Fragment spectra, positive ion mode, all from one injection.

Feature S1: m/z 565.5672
281.296:30[C18H37N2+] 282.279:100[C18H36NO+] 299.306:22[C18H39N2O+] 309.327:30[C20H41N2+] 310.311:100[C20H40NO+] 327.337:19[C20H43N2O+] 565.565:12[precursor]
-> Likely N-[2-(hexadecanoylamino)ethyl]octadecanamide, CCCCCCCCCCCCCCCCCC(=O)NCCNC(=O)CCCCCCCCCCCCCCC or a close isomer (C36H72N2O2, [M+H]+). Class: Fatty Acyls. Retention time: 11.7 min.
Candidates for C36H72N2O2 [M+H]+, with the chance of each: 73% N-[2-(hexadecanoylamino)ethyl]octadecanamide, CCCCCCCCCCCCCCCCCC(=O)NCCNC(=O)CCCCCCCCCCCCCCC; 27% not listed

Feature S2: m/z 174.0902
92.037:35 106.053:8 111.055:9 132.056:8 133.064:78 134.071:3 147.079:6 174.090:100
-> By mass alone: 132.056 C7H6N3+. Formula: undetermined. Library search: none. Retention time: 11.8 min.

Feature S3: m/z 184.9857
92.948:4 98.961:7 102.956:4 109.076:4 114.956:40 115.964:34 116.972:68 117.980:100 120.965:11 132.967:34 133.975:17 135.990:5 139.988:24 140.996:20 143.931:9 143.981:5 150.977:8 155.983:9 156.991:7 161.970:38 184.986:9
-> Likely inorganic or metal-containing ion. Retention time: 11.8 min.

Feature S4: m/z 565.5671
281.296:27[C18H37N2+] 282.279:99[C18H36NO+] 299.306:23[C18H39N2O+] 309.326:31[C20H41N2+] 310.311:100[C20H40NO+] 327.338:20[C20H43N2O+] 565.567:11[precursor]
-> Likely N-[2-(hexadecanoylamino)ethyl]octadecanamide, CCCCCCCCCCCCCCCCCC(=O)NCCNC(=O)CCCCCCCCCCCCCCC or a close isomer (C36H72N2O2, [M+H]+). Class: Fatty Acyls. Retention time: 11.8 min.
Candidates for C36H72N2O2 [M+H]+, with the chance of each: 73% N-[2-(hexadecanoylamino)ethyl]octadecanamide, CCCCCCCCCCCCCCCCCC(=O)NCCNC(=O)CCCCCCCCCCCCCCC; 27% not listed

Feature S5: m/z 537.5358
281.295:30[C18H37N2+] 282.280:100[C18H36NO+] 299.306:22[C18H39N2O+] 537.536:5[precursor]
-> Likely N-[2-(hexadecanoylamino)ethyl]hexadecanamide, CCCCCCCCCCCCCCCC(=O)NCCNC(=O)CCCCCCCCCCCCCCC or a close isomer (C34H68N2O2, [M+H]+). Class: Fatty Acyls. Retention time: 11.9 min.
Candidates for C34H68N2O2 [M+H]+, with the chance of each: 73% N-[2-(hexadecanoylamino)ethyl]hexadecanamide, CCCCCCCCCCCCCCCC(=O)NCCNC(=O)CCCCCCCCCCCCCCC; 4% 2-hexyl-N-[2-(2-hexyldecanoylamino)ethyl]decanamide, CCCCCCCCC(CCCCCC)C(=O)NCCNC(=O)C(CCCCCC)CCCCCCCC; 23% not listed

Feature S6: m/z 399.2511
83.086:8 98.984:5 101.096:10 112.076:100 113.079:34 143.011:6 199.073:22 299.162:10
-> Ion formula C18H40O7P+; adduct and structure open. Much of the strong signal is not assigned to this ion. Retention time: 11.9 min.

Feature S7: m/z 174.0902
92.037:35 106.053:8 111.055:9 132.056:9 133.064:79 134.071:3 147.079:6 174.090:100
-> By mass alone: 132.056 C7H6N3+. Formula: undetermined. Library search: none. Retention time: 11.9 min.

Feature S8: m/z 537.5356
281.295:29[C18H37N2+] 282.279:100[C18H36NO+] 299.306:19[C18H39N2O+] 537.535:5[precursor]
-> Likely N-[2-(hexadecanoylamino)ethyl]hexadecanamide, CCCCCCCCCCCCCCCC(=O)NCCNC(=O)CCCCCCCCCCCCCCC or a close isomer (C34H68N2O2, [M+H]+). Class: Fatty Acyls. Retention time: 12.0 min.
Candidates for C34H68N2O2 [M+H]+, with the chance of each: 73% N-[2-(hexadecanoylamino)ethyl]hexadecanamide, CCCCCCCCCCCCCCCC(=O)NCCNC(=O)CCCCCCCCCCCCCCC; 4% 2-hexyl-N-[2-(2-hexyldecanoylamino)ethyl]decanamide, CCCCCCCCC(CCCCCC)C(=O)NCCNC(=O)C(CCCCCC)CCCCCCCC; 23% not listed

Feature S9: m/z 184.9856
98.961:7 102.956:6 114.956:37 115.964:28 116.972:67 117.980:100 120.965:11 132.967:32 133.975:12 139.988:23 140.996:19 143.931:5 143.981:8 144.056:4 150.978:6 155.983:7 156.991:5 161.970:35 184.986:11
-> Likely inorganic or metal-containing ion. Retention time: 12.0 min.

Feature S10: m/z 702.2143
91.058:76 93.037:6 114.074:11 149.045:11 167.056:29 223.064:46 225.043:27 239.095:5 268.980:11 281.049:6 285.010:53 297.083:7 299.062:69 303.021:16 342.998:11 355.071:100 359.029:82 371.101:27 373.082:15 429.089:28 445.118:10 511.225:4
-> Likely siloxane background ion. Retention time: 12.1 min.

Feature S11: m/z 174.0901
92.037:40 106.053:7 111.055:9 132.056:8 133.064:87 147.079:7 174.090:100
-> By mass alone: 132.056 C7H6N3+. Formula: undetermined. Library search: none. Retention time: 12.1 min.

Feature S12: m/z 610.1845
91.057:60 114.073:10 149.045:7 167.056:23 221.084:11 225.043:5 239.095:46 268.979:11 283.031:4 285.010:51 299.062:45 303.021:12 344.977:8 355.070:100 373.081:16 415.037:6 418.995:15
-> Likely siloxane background ion. Retention time: 12.1 min.

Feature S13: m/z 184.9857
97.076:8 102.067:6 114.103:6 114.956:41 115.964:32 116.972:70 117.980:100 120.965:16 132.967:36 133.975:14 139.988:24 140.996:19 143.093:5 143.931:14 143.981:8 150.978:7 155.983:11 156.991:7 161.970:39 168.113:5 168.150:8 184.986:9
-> Likely inorganic or metal-containing ion. Retention time: 12.1 min.

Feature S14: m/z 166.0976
83.061:12[C4H7N2+ (loss of C4H5NO)] 107.061:5[C6H7N2+ (loss of C2H5NO)] 123.092:5[C7H11N2+ (loss of HNCO)] 124.087:100[C6H10N3+ (loss of C2H2O)] 125.071:13[C6H9N2O+ (loss of C2H3N)] 125.082:25 125.091:6 148.087:6[C8H10N3+ (loss of H2O)] 149.082:5 166.097:47[precursor]
-> C8H12N3O+; most likely C8H11N3O as [M+H]+. No structure assigned. Retention time: 12.2 min.
Candidates for C8H11N3O [M+H]+, with the chance of each: 9% N-(2,5-dimethylpyrimidin-4-yl)acetamide, CC(=O)Nc1nc(C)ncc1C (in silico); 4% CC(=O)Nc1cnc(C)nc1C (in silico); 4% CC(=O)Nc1nc(C)cnc1C (in silico); 83% not listed

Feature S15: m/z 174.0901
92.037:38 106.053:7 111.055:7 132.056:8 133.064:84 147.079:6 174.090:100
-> By mass alone: 132.056 C7H6N3+. Formula: undetermined. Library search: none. Retention time: 12.2 min.

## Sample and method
Source given for the study: environmental samples
Acquired on: Q Exactive
Study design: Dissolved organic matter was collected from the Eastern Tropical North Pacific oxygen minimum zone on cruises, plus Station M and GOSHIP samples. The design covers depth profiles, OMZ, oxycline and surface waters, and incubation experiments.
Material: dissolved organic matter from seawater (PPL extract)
Extract: solid phase extraction (PPL), methanol
Method: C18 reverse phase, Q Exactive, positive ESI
Data set: Lab ETNP 2017 and 2018
MassIVE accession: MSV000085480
